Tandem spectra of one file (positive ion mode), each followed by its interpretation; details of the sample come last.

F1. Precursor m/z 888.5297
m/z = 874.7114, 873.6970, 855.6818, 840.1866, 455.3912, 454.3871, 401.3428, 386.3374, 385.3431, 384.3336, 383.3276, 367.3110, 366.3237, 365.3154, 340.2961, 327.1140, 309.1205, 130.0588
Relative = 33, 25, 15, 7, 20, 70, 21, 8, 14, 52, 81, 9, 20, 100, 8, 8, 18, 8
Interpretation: Best ion formula, uncertain: C45H78NO16+. Confidence 0.53. Elutes at 21.1 min.
Peak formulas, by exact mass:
- 327.1140: C26H15+
- 340.2961: C24H38N+
- 365.3154: C27H41+
- 383.3276: C27H43O+
- 385.3431: C27H45O+
- 401.3428: C27H45O2+
- 454.3871: C27H52NO4+

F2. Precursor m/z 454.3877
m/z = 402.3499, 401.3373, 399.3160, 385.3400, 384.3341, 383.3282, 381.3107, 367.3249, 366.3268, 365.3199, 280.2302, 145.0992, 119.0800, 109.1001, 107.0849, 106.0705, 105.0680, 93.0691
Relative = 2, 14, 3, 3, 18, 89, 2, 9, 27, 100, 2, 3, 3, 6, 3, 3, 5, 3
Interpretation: Tentatively 5beta-cholestane-3alpha,7alpha,12alpha,26-tetrol, CC(CO)CCCC(C)C1CCC2C3C(O)CC4CC(O)CCC4(C)C3CC(O)C12C or a related isomer (C27H48O4, [M+NH4]+). Confidence 0.57. Elutes at 21.2 min.
Peak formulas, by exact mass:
- 105.0680: C8H9+
- 109.1001: C8H13+
- 365.3199: C27H41+
- 383.3282: C27H43O+
- 401.3373: C27H45O2+
Chance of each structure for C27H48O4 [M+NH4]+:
- Cholestane-3,7,12,25-tetrol, CC(CCCC(C)(C)O)C1CCC2C3C(O)CC4CC(O)CCC4(C)C3CC(O)C12C: 0.08
- 5beta-Cholestane-3alpha,7alpha,12alpha,23-tetrol, CC(C)CC(O)CC(C)C1CCC2C3C(O)CC4CC(O)CCC4(C)C3CC(O)C12C: 0.05
- 5beta-cholestane-3alpha,7alpha,12alpha,24-tetrol, CC(C)C(O)CCC(C)C1CCC2C3C(O)CC4CC(O)CCC4(C)C3CC(O)C12C: 0.04
- 5beta-cholestane-3alpha,7alpha,12alpha,26-tetrol, CC(CO)CCCC(C)C1CCC2C3C(O)CC4CC(O)CCC4(C)C3CC(O)C12C: 0.03
- not listed: 0.80

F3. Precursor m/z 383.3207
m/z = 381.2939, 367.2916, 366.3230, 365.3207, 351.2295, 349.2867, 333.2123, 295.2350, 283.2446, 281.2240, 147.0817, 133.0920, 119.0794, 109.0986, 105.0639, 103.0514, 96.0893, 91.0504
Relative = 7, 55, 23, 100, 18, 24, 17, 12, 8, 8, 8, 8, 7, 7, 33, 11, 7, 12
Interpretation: Small ions: 119.0794 C4H11N2O2+, 105.0639 C3H9N2O2+. Elutes at 21.2 min.

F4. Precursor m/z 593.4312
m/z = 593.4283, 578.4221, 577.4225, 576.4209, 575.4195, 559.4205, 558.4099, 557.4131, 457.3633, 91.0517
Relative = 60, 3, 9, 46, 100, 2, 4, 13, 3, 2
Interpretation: Tentative formulas, best first: C37H57N2O4+ (score 0.44, explains 71%). Neutral losses: H2O to 575.4195. Elutes at 21.3 min.

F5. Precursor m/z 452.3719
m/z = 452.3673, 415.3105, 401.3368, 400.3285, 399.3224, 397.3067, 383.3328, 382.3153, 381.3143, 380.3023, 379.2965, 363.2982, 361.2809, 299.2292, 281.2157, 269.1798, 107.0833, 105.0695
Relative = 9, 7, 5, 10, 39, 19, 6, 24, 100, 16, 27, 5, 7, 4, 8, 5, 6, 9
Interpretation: Best ion formula, uncertain: C27H50NO4+. Confidence 0.66. Elutes at 21.3 min.
Peak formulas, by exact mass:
- 105.0695: C8H9+
- 107.0833: C8H11+
- 381.3143: C27H41O+
- 399.3224: C27H43O2+
- 452.3673: precursor
Chance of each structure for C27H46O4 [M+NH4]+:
- 7alpha,12alpha,24-trihydroxy-5beta-cholestan-3-one, CC(C)C(O)CCC(C)C1CCC2C3C(O)CC4CC(=O)CCC4(C)C3CC(O)C12C: 0.04
- 5alpha-Cholest-25-ene-3alpha,7alpha,12alpha,26-tetrol, CC(=CO)CCCC(C)C1CCC2C3C(O)CC4CC(O)CCC4(C)C3CC(O)C12C: 0.04
- 3alpha,12alpha,25-Trihydroxy-5beta-cholestan-7-one, CC(CCCC(C)(C)O)C1CCC2C3C(=O)CC4CC(O)CCC4(C)C3CC(O)C12C: 0.03
- not listed: 0.89

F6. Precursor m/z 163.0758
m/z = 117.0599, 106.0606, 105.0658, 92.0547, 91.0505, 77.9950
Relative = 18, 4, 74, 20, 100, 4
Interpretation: Composition C10H11O2+; not identified further. A better scan would help confirm this. Some main peaks are unassigned, so the spectrum may be mixed. Elutes at 21.5 min.

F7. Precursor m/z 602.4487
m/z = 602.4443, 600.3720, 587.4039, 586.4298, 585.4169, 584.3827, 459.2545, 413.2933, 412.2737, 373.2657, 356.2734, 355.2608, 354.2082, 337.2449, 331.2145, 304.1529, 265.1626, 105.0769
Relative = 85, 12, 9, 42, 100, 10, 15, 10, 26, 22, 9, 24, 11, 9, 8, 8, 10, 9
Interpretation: Neutral losses: NH3 to 585.4169. Elutes at 21.6 min.

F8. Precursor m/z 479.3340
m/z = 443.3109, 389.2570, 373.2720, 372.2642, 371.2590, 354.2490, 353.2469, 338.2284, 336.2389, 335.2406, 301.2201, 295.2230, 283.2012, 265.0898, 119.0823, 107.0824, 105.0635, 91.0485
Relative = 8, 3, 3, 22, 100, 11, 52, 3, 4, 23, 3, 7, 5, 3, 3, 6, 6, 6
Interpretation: Likely formula C28H46O6 ([M+H]+, ion C28H47O6+). Some main peaks are unassigned, so the spectrum may be mixed. Elutes at 21.6 min.

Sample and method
Source: Bacteria (unidentified marine isolate)
Mass spectrometer: micrOTOF-Q II
Method: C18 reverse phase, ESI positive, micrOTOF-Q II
Medium: A1 liquid medium
Material: bacterial culture extract
Insecticidal activity class: C
Extract: ethyl acetate
Study: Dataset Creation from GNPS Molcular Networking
Tags: Marine, Bacteria
Repository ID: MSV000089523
